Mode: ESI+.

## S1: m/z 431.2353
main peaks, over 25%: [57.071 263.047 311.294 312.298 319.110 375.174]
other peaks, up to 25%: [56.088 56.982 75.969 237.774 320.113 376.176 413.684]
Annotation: Tentative composition C25H36O4P+. A better scan would help confirm this. Estimated probability 0.79. Eluted at 447 s.
Peak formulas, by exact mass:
  375.174 C21H28O4P+
  319.110 C17H20O4P+
  263.047 C13H12O4P+
  57.071 C4H9+

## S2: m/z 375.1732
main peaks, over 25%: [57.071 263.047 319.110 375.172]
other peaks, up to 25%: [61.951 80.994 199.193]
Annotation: Tentative composition C21H28O4P+. Estimated probability 0.70. Eluted at 448 s.
Candidates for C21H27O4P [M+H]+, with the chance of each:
  CC(C)(C)c1ccc2c(c1)Cc1cc(C(C)(C)C)ccc1OP(=O)(O)O2 (0.18)
  CC(C)(C)c1cc(CP2(=O)Oc3ccccc3O2)cc(C(C)(C)C)c1O (0.03)
  not listed (0.79)
Peak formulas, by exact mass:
  375.172 C21H28O4P+ precursor
  319.110 C17H20O4P+
  263.047 C13H12O4P+
  57.071 C4H9+

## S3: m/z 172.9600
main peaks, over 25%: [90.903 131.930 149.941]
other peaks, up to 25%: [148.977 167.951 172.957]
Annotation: Reads as inorganic or metal-containing ion. Estimated probability 0.80. Eluted at 483 s.

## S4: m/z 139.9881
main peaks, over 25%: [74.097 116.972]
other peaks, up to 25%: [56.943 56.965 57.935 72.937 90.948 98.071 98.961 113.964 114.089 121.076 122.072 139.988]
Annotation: Reads as inorganic or metal-containing ion. A better scan would help confirm this. Estimated probability 0.78. Eluted at 474 s.

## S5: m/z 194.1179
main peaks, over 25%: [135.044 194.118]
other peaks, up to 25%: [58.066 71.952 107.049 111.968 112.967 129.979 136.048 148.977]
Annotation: Tentatively (4-carboxyphenyl)methyl-trimethylazanium, C[N+](C)(C)Cc1ccc(C(=O)O)cc1 (C11H16NO2, [M]+). Estimated probability 0.58. Eluted at 463 s.
Candidates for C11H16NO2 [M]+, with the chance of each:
  (4-carboxyphenyl)methyl-trimethylazanium, C[N+](C)(C)Cc1ccc(C(=O)O)cc1 (0.58)
  (3-carboxyphenyl)methyl-trimethylazanium, C[N+](C)(C)Cc1cccc(C(=O)O)c1 (0.06)
  not listed (0.36)
Peak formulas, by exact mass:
  194.118 C11H16NO2+ precursor
  135.044 C8H7O2+
  107.049 C7H7O+
  58.066 C3H8N+

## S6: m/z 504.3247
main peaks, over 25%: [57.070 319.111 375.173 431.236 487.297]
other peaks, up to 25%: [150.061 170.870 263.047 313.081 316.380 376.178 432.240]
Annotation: Tentatively CC(C)(C)c1cc2c(c(C(C)(C)C)c1)OP(=O)(O)Oc1c(cc(C(C)(C)C)cc1C(C)(C)C)C2 (C29H43O4P, [M+NH4]+). Estimated probability 0.62. Eluted at 446 s.
Candidates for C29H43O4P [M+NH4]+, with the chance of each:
  CC(C)(C)c1cc2c(c(C(C)(C)C)c1)OP(=O)(O)Oc1c(cc(C(C)(C)C)cc1C(C)(C)C)C2 (0.62)
  not listed (0.38)
Peak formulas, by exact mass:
  487.297 C29H44O4P+
  431.236 C25H36O4P+
  375.173 C21H28O4P+
  319.111 C17H20O4P+
  263.047 C13H12O4P+
  57.070 C4H9+

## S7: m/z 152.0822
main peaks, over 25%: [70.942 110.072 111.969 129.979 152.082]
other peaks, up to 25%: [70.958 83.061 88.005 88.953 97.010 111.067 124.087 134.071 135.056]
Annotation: Tentative composition C7H10N3O+. A better scan would help confirm this. Eluted at 451 s.

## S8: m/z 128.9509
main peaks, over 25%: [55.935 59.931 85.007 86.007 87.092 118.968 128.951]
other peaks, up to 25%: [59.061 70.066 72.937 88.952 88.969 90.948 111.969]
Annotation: Reads as inorganic or metal-containing ion. Estimated probability 0.80. Eluted at 456 s.

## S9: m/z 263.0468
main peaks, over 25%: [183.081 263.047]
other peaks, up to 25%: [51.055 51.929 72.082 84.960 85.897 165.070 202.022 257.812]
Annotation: Precursor loses HPO3 to 183.081, H3PO4 to 165.070. Eluted at 449 s.

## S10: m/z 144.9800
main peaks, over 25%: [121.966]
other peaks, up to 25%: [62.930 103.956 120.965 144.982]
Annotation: Reads as inorganic or metal-containing ion. Estimated probability 0.80. Eluted at 472 s.

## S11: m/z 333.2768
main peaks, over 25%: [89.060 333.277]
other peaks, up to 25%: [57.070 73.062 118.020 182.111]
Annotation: Tentative composition C20H38NaO2+. Estimated probability 0.54. Eluted at 454 s.
Peak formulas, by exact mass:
  333.277 C20H38NaO2+ precursor
  57.070 C4H9+

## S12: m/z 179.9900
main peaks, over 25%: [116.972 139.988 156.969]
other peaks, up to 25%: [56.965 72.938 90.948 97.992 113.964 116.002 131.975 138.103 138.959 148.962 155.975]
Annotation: Reads as inorganic or metal-containing ion. Estimated probability 0.80. Eluted at 461 s.

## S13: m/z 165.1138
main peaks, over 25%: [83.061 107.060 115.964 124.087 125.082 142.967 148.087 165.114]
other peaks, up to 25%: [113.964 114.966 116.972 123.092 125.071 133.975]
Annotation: Tentative composition C8H13N4+. Estimated probability 0.80. Eluted at 474 s.
Peak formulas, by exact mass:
  165.114 C8H13N4+ precursor
  148.087 C8H10N3+
  125.082 C5H9N4+
  124.087 C6H10N3+
  123.092 C7H11N2+
  107.060 C6H7N2+
  83.061 C4H7N2+

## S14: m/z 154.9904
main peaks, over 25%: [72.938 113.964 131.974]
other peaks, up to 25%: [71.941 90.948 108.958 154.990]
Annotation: Reads as inorganic or metal-containing ion. Estimated probability 0.80. Eluted at 476 s.

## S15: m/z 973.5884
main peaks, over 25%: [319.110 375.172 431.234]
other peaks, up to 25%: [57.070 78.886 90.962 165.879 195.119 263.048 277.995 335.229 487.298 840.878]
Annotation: Tentative composition C58H87O8P2+. Estimated probability 0.83. Eluted at 452 s.
Candidates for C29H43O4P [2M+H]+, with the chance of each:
  CC(C)(C)c1cc2c(c(C(C)(C)C)c1)OP(=O)(O)Oc1c(cc(C(C)(C)C)cc1C(C)(C)C)C2 (0.30)
  not listed (0.70)
Peak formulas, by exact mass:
  319.110 C17H20O4P+
  263.048 C13H12O4P+
  57.070 C4H9+

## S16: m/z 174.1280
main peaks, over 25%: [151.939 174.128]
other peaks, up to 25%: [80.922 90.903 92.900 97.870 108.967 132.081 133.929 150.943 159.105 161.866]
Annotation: Tentative composition C12H16N+. Eluted at 449 s.

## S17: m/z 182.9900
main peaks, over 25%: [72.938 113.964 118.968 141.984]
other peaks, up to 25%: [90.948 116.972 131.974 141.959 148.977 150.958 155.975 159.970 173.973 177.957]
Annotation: Reads as inorganic or metal-containing ion. Estimated probability 0.80. Eluted at 458 s.

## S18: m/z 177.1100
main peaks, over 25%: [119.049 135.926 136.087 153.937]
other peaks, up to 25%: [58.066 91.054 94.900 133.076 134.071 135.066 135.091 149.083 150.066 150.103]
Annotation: No confident match or formula. Eluted at 463 s.

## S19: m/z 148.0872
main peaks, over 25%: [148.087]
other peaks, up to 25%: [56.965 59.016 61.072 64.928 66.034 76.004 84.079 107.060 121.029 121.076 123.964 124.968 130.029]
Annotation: Composition C8H10N3+; not identified further. A better scan would help confirm this. Eluted at 459 s.

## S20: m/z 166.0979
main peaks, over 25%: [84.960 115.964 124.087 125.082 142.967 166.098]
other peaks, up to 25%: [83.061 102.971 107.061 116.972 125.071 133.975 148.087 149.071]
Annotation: Tentative composition C8H12N3O+. Some main peaks are unassigned, so the spectrum may be mixed. Eluted at 455 s.

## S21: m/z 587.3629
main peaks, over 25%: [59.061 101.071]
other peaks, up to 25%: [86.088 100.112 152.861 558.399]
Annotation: No annotation. Eluted at 452 s.

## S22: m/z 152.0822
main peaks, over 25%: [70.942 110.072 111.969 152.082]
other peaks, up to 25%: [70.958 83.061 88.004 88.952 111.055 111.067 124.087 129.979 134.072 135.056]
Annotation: Tentative composition C7H10N3O+. A better scan would help confirm this. Eluted at 481 s.

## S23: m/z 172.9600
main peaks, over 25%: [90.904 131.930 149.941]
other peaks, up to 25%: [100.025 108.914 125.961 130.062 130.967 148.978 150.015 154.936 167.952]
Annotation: Reads as inorganic or metal-containing ion. Estimated probability 0.80. Eluted at 448 s.

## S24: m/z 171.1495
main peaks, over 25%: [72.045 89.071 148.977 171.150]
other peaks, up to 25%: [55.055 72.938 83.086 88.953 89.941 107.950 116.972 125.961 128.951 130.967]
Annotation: Tentatively 3-Cyclohexyl-1,1-dimethylurea, CN(C)C(=O)NC1CCCCC1 (C9H18N2O, [M+H]+). Estimated probability 0.58. Eluted at 448 s.
Candidates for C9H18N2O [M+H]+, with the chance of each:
  3-Cyclohexyl-1,1-dimethylurea, CN(C)C(=O)NC1CCCCC1 (0.58)
  not listed (0.42)
Peak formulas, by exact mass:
  171.150 C9H19N2O+ precursor
  89.071 C3H9N2O+
  83.086 C6H11+
  72.045 C3H6NO+
  55.055 C4H7+

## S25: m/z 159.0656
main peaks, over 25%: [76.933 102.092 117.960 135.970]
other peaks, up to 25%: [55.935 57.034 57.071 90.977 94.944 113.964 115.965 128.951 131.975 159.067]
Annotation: Reads as inorganic or metal-containing ion. A better scan would help confirm this. Estimated probability 0.78. Eluted at 457 s.

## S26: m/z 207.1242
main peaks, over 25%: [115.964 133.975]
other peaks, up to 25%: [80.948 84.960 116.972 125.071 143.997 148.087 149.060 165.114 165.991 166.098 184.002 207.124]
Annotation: Tentative composition C10H15N4O+. This ion alone may not settle the call. Some main peaks are unassigned, so the spectrum may be mixed. Eluted at 472 s.

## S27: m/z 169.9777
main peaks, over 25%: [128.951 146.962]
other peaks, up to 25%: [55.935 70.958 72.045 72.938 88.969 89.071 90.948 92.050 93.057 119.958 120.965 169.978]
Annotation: Reads as inorganic or metal-containing ion. Estimated probability 0.80. Eluted at 461 s.

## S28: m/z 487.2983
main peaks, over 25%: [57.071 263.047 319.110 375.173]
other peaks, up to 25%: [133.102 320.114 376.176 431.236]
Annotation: Tentatively CC(C)(C)c1cc2c(c(C(C)(C)C)c1)OP(=O)(O)Oc1c(cc(C(C)(C)C)cc1C(C)(C)C)C2 (C29H43O4P, [M+H]+). Likely class: Organic phosphoric acids and derivatives. Estimated probability 0.53. Eluted at 445 s.
Candidates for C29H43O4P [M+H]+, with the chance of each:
  CC(C)(C)c1cc2c(c(C(C)(C)C)c1)OP(=O)(O)Oc1c(cc(C(C)(C)C)cc1C(C)(C)C)C2 (0.53)
  CC(C)(C)c1ccc2c(C(C)(C)C)c1Cc1c(C(C)(C)C)ccc(c1C(C)(C)C)OP(=O)(O)O2 (0.04)
  COP1(=O)Oc2c(cc(C(C)(C)C)cc2C(C)(C)C)-c2cc(C(C)(C)C)cc(C(C)(C)C)c2O1 (0.04)
  CC(C)(C)c1cc2c(c(C(C)(C)C)c1)Cc1c(cc(C(C)(C)C)cc1C(C)(C)C)OP(=O)(O)O2 (0.04)
  not listed (0.35)
Peak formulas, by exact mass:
  431.236 C25H36O4P+
  375.173 C21H28O4P+
  319.110 C17H20O4P+
  263.047 C13H12O4P+
  133.102 C10H13+
  57.071 C4H9+

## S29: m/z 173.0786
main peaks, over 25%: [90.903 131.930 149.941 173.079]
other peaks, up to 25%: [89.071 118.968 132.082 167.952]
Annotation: Reads as inorganic or metal-containing ion. Estimated probability 0.80. Eluted at 481 s.

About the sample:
MS platform: Q Exactive
Run type: blank
Title: SEED - Saliva Dataset
Tags: saliva, human, SEED
